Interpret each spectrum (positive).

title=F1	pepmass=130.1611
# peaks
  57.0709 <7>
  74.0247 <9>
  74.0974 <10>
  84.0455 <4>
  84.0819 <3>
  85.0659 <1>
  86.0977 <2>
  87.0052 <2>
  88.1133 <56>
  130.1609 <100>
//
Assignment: Neutral losses: C3H6 to 88.1133, C4H8 to 74.0974. RT 3.2 min.

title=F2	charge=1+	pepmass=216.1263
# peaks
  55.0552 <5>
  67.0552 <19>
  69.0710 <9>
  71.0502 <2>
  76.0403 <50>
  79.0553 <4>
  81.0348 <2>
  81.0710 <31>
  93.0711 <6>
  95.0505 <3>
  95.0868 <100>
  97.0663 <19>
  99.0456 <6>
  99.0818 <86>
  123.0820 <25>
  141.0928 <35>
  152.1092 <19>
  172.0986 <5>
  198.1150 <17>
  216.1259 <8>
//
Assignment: Neutral losses: H2O to 198.1150, CH2O2 + H2O to 152.1092. RT 3.2 min.

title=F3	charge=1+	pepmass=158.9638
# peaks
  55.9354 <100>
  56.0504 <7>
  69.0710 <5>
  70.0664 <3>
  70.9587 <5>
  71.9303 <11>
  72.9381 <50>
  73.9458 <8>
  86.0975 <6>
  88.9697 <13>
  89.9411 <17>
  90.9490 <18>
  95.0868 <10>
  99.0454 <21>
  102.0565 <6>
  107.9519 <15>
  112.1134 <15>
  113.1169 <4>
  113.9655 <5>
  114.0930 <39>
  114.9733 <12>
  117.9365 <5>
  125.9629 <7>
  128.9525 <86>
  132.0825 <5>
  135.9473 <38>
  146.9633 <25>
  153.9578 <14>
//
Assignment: Reads as inorganic or metal-containing ion. (p = 0.80). RT 3.2 min.

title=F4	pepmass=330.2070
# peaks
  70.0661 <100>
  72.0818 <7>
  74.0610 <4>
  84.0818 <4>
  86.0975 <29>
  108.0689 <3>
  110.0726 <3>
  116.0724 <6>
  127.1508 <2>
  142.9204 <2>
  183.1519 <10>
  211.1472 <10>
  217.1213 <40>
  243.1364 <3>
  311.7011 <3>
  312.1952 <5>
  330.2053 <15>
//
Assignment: Best ion formula, uncertain: C20H28NO3+. This scan alone may not settle the call. (p = 0.71). RT 3.2 min.

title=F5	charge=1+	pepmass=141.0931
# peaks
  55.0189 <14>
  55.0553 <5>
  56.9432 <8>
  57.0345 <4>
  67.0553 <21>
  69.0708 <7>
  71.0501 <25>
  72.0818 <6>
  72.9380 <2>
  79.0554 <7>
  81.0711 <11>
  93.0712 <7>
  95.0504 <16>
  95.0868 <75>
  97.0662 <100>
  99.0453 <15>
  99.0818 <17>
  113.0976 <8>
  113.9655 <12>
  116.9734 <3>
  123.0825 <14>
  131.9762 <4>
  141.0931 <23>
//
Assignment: Neutral losses: C2H2O to 99.0818, C3H6 to 99.0453, CH2O2 to 95.0868, C2H6O to 95.0504. RT 3.2 min.

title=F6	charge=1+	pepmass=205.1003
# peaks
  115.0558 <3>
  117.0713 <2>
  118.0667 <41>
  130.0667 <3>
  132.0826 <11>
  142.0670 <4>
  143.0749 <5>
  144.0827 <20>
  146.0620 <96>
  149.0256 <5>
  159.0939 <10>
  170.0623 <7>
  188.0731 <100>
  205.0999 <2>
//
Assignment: Best ion formula, uncertain: C16H13+. May be an in-source fragment. Some main peaks are unassigned, so the spectrum may be mixed. RT 3.3 min.

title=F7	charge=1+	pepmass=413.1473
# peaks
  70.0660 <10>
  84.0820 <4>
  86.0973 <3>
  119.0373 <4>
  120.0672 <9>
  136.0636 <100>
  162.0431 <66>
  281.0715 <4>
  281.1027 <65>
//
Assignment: Reads as metal adduct ion. (p = 0.58). RT 3.3 min.

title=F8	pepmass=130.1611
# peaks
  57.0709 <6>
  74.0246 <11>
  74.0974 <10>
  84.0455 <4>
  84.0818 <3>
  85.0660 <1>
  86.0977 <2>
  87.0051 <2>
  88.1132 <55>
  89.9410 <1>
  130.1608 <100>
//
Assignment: Neutral losses: C3H6 to 88.1132, C4H8 to 74.0974. RT 3.3 min.

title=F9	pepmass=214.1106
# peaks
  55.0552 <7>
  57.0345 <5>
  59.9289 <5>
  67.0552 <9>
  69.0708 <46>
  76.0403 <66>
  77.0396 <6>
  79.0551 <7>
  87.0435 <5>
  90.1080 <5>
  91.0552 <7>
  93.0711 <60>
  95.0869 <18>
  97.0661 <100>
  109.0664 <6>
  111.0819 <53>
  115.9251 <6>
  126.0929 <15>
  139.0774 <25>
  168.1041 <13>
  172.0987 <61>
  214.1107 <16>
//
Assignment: Neutral losses: C2H2O to 172.0987, CH2O2 to 168.1041, C2H5NO2 to 139.0774. RT 3.3 min.

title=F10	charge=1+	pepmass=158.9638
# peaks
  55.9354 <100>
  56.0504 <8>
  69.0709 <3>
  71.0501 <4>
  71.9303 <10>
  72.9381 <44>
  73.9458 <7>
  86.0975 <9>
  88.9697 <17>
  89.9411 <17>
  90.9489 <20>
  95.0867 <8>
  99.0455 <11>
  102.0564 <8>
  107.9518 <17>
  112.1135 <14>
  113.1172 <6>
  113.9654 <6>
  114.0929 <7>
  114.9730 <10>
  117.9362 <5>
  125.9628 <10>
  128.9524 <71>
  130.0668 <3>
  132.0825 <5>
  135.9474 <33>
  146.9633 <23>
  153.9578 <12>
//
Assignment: Reads as inorganic or metal-containing ion. (p = 0.80). RT 3.3 min.

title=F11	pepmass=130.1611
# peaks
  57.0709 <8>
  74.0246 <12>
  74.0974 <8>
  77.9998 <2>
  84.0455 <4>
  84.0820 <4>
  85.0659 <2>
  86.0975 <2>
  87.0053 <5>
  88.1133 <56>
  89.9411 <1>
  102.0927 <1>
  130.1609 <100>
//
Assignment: Neutral losses: C3H6 to 88.1133, C4H8 to 74.0974. RT 3.4 min.

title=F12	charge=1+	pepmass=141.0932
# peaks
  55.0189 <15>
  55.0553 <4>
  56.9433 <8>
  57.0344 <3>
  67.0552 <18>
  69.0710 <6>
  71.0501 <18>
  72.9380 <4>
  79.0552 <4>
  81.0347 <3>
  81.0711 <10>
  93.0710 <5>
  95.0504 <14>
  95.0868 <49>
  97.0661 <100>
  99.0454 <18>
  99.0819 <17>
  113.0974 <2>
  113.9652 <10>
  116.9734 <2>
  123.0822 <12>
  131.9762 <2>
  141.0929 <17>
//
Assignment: Neutral losses: C2H2O to 99.0819, C3H6 to 99.0454, CH2O2 to 95.0868, C2H6O to 95.0504. RT 3.4 min.

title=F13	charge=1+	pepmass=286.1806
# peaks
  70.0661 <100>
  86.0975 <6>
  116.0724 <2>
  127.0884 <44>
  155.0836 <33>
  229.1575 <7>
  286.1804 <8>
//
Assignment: Best ion formula, uncertain: C18H24NO2+. Another ion of the same compound would help confirm this. (p = 0.71). RT 3.4 min.

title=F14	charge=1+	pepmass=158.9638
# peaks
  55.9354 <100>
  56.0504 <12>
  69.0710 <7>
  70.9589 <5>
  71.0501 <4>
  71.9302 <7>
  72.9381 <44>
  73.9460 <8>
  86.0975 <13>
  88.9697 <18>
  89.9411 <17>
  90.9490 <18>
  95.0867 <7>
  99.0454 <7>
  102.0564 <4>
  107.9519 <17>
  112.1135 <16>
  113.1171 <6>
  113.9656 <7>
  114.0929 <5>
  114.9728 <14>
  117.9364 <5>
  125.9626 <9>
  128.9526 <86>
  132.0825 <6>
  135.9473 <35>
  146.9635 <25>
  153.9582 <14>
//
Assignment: Reads as inorganic or metal-containing ion. (p = 0.80). RT 3.4 min.

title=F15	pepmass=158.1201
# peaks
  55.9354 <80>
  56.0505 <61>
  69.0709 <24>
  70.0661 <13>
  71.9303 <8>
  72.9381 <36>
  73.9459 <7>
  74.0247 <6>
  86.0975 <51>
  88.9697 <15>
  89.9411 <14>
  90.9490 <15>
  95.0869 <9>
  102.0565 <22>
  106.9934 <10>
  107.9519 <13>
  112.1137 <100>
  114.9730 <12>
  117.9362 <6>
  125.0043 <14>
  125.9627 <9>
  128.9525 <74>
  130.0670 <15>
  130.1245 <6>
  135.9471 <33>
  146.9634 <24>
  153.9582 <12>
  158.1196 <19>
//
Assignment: Neutral losses: CH2O2 to 112.1137, C4H8 to 102.0565. RT 3.4 min.

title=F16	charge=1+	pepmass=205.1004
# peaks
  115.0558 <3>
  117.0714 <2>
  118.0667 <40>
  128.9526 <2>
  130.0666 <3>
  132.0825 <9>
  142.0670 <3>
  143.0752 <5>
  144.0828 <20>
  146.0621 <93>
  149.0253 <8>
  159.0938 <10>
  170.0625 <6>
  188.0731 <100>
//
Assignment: Best ion formula, uncertain: C16H13+. May be an in-source fragment. Some main peaks are unassigned, so the spectrum may be mixed. RT 3.4 min.

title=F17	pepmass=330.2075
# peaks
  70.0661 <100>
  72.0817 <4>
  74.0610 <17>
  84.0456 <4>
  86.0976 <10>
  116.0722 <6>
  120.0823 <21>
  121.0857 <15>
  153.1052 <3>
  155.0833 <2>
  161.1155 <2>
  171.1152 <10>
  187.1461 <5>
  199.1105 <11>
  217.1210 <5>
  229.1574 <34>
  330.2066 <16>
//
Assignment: Best ion formula, uncertain: C20H28NO3+. (p = 0.73). RT 3.4 min.

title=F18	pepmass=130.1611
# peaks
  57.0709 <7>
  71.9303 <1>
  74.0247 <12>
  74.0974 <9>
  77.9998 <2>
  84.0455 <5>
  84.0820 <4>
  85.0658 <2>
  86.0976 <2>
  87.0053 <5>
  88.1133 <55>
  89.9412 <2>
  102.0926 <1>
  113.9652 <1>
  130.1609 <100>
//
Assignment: Neutral losses: C3H6 to 88.1133, C4H8 to 74.0974. RT 3.4 min.

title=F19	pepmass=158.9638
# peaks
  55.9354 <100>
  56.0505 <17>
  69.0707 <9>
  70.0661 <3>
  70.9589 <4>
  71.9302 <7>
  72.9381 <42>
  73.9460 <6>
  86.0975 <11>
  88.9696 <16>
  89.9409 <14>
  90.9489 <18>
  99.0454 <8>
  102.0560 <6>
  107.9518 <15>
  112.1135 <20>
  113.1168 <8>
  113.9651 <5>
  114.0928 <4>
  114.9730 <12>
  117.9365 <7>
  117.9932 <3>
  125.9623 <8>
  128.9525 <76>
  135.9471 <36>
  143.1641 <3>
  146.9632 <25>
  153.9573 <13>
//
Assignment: Reads as inorganic or metal-containing ion. (p = 0.80). RT 3.5 min.

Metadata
Organism or sample type: Mus musculus
Mass spectrometer: Q Exactive
Dataset: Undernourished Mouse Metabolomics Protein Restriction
